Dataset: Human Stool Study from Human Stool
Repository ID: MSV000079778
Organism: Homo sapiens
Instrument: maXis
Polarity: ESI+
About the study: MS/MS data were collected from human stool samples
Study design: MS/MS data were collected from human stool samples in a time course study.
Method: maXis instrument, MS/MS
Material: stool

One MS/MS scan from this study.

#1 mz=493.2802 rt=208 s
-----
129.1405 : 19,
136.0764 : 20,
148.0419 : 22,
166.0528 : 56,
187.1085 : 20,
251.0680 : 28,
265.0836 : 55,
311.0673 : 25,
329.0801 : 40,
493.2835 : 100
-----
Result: By mass alone: 129.1405 C7H17N2+. No formula scored well. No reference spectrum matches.
